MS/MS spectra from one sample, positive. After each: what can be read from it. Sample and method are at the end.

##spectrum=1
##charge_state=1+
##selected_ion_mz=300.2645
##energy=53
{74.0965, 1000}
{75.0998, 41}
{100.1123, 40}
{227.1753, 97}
Formula candidates: C16H34N3O2+ (score 0.80, explains 77%). Top candidate: [M+H]+ of C16H33N3O2. If C16H34N3O2+: assigned ions: 227.1753 C12H23N2O2+, 100.1123 C6H14N+, 74.0965 C4H12N+. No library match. tR 27.8 min.

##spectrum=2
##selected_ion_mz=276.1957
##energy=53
{55.0545, 44} (C4H7+)
{57.0701, 185} (C4H9+)
{62.9293, 175}
{64.9273, 36}
{79.0542, 31}
{88.0757, 46} (C4H10NO+ loss of C13H16O)
{91.0542, 100} (C7H7+ loss of C10H19NO2)
{92.0576, 44}
{95.0494, 33}
{100.1121, 53} (C6H14N+ loss of C11H12O2)
{105.0701, 77} (C8H9+ loss of C9H17NO2)
{106.0862, 63} (C4H12NO2+ loss of C13H14)
{119.0860, 45} (C9H11+ loss of C8H15NO2)
{131.0854, 31}
{133.1017, 36}
{146.0726, 35}
{159.1171, 31}
{161.0961, 352} (C11H13O+ loss of C6H13NO)
{162.1006, 30}
{163.1116, 46} (C11H15O+ loss of C6H11NO)
{177.1275, 130} (C12H17O+ loss of C5H9NO)
{187.8824, 30}
{203.1066, 115} (C13H15O2+ loss of C4H11N)
{210.8984, 56}
{217.1583, 81} (C15H21O+ loss of C2H5NO)
{220.1333, 123} (C13H18NO2+ loss of C4H8)
{230.1833, 37}
{230.8627, 40}
{233.1902, 117} (C16H25O+ loss of HNCO)
{234.0774, 47}
{234.1851, 1000} (C15H24NO+ loss of C2H2O)
{235.1888, 140}
{239.9437, 41}
{259.1712, 91}
{276.1966, 405} (C17H26NO2+ precursor)
C17H26NO2+; most likely C17H25NO2 as [M+H]+. No structure assigned. Estimated probability 0.77. tR 27.8 min.

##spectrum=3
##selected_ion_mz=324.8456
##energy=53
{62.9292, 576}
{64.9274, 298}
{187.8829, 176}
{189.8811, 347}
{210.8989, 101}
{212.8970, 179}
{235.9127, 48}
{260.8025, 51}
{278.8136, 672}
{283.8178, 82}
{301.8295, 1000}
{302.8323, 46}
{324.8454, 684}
Likely inorganic or metal-containing ion. Estimated probability 0.80. tR 27.9 min.

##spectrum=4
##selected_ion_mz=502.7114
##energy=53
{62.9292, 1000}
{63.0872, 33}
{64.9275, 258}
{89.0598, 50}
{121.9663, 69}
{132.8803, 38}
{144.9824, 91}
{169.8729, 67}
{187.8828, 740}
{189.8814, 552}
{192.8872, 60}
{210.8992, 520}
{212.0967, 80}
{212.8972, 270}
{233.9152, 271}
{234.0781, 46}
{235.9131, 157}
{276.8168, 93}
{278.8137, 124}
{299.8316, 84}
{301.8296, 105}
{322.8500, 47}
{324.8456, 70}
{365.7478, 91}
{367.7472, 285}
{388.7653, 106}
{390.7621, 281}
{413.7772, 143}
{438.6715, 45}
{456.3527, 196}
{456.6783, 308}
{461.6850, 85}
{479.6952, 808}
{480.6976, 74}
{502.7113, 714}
Likely inorganic or metal-containing ion. Estimated probability 0.80. tR 27.9 min.

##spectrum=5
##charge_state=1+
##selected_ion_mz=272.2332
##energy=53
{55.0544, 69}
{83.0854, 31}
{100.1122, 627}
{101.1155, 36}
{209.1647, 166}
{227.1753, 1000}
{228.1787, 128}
Mass differences fit C2H7N to 227.1753. Formula candidates: C14H30N3O2+ (score 0.90, explains 79%). Top candidate: [M+H]+ of C14H29N3O2. If C14H30N3O2+: fragment formulas: 227.1753 C12H23N2O2+, 209.1647 C12H21N2O+, 100.1122 C6H14N+, 55.0544 C4H7+. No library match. tR 27.9 min.

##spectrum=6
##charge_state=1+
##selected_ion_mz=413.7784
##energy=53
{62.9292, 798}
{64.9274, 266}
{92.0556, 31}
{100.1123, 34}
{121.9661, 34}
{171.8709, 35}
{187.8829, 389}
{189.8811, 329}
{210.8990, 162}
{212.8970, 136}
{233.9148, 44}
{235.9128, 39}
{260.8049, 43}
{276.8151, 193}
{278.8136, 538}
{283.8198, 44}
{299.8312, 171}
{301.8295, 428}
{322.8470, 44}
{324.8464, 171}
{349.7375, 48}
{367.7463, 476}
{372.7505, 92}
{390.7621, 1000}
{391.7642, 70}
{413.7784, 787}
Likely inorganic or metal-containing ion. Estimated probability 0.80. tR 27.8 min.

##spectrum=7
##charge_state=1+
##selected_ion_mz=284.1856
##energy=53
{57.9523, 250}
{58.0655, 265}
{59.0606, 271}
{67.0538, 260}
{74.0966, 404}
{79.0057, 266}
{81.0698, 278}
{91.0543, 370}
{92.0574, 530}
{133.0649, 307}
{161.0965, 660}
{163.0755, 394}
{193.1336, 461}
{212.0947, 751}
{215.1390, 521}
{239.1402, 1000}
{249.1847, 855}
By mass alone: 91.0543 C7H7+, 81.0698 C6H9+, 74.0966 C4H12N+, 67.0538 C5H7+, 59.0606 C2H7N2+, 58.0655 C3H8N+. No confident formula. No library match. The spectrum may be mixed. tR 27.9 min.

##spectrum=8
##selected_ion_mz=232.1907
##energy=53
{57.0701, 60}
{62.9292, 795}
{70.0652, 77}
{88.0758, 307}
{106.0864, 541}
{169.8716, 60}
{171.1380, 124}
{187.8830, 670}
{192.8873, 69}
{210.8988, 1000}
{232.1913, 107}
Tentative composition C12H26NO3+. The call may need more than this one scan. Some main peaks are unassigned, so the spectrum may be mixed. tR 27.9 min.

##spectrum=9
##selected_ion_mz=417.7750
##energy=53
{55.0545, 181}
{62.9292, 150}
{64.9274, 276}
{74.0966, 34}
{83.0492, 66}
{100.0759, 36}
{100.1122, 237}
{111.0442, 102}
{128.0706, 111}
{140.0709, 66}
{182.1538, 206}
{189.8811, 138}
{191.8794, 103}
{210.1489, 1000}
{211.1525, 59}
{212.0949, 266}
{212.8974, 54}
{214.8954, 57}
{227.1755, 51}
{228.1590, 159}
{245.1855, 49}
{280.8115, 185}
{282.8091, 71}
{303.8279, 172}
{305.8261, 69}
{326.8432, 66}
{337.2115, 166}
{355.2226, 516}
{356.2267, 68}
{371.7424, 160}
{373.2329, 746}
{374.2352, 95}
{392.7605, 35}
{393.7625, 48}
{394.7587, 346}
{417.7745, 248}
By mass alone: 140.0709 C7H10NO2+, 128.0706 C6H10NO2+, 111.0442 C6H7O2+, 100.1122 C6H14N+, 83.0492 C5H7O+, 55.0545 C4H7+. No confident formula. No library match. The spectrum may be mixed. tR 27.9 min.

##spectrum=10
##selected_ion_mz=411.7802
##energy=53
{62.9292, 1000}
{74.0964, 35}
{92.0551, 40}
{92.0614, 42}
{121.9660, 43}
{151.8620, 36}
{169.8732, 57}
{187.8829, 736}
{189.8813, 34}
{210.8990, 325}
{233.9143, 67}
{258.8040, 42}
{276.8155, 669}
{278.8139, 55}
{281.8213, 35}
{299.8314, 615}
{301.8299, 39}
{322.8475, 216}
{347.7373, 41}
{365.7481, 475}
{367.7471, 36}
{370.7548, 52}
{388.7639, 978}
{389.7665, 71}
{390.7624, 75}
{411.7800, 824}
Likely inorganic or metal-containing ion. Estimated probability 0.80. tR 27.9 min.

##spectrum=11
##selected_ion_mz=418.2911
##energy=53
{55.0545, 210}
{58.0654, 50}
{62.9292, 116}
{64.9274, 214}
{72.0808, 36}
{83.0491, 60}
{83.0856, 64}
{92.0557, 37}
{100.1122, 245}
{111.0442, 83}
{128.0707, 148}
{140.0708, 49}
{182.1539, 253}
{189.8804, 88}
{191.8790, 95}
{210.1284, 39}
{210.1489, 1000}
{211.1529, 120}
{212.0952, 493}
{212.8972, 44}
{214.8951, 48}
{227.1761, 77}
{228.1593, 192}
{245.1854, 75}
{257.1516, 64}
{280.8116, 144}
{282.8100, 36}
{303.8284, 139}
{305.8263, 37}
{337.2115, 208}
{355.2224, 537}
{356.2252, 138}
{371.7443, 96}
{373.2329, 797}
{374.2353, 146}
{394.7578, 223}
Mass differences fit C2H7N to 373.2329. Formula candidates: C20H40N3O6+ (score 0.67, explains 62%). Top candidate: [M+H]+ of C20H39N3O6. If C20H40N3O6+: fragment formulas: 373.2329 C18H33N2O6+, 355.2224 C18H31N2O5+, 337.2115 C18H29N2O4+, 245.1854 C12H25N2O3+, 228.1593 C12H22NO3+, 227.1761 C12H23N2O2+, 210.1489 C12H20NO2+, 182.1539 C11H20NO+, 140.0708 C7H10NO2+, 128.0707 C6H10NO2+, 111.0442 C6H7O2+, 100.1122 C6H14N+, 83.0856 C6H11+, 83.0491 C5H7O+, 58.0654 C3H8N+, 55.0545 C4H7+. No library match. tR 27.8 min.

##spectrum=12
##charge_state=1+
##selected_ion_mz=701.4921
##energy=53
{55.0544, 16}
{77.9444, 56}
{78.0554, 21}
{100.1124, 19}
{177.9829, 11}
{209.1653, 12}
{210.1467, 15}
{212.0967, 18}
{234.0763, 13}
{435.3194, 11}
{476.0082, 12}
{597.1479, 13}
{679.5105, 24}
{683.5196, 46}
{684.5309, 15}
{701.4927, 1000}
Tentative composition C36H66N6NaO6+. Another ion of the same compound would help confirm this. tR 27.8 min.

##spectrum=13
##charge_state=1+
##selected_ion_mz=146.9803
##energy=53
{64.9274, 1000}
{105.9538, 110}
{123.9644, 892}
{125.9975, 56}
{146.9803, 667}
Likely inorganic or metal-containing ion. Estimated probability 0.80. tR 27.8 min.

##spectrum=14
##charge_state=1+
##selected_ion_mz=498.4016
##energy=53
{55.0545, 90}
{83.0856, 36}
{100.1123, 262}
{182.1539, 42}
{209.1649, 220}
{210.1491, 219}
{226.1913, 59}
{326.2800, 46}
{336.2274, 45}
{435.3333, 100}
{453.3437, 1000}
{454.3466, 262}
Mass differences fit C2H7N to 453.3437. By mass alone: 100.1123 C6H14N+, 55.0545 C4H7+. No confident formula. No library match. tR 27.8 min.

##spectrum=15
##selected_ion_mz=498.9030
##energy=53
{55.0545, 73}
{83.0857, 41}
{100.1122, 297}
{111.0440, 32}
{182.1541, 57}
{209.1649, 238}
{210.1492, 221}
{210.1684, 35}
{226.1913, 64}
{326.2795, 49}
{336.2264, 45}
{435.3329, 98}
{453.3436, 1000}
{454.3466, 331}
By mass alone: 100.1122 C6H14N+, 55.0545 C4H7+. No confident formula. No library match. The spectrum may be mixed. tR 27.8 min.

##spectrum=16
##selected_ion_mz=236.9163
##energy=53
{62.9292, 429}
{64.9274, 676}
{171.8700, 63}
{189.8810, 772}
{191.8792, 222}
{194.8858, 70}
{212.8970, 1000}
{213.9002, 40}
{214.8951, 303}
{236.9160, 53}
Likely inorganic or metal-containing ion. Estimated probability 0.80. tR 27.9 min.

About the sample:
Instrument: Thermo Q Exactive Orbitrap
Method: MS/MS positive mode
Run type: pooled QC
This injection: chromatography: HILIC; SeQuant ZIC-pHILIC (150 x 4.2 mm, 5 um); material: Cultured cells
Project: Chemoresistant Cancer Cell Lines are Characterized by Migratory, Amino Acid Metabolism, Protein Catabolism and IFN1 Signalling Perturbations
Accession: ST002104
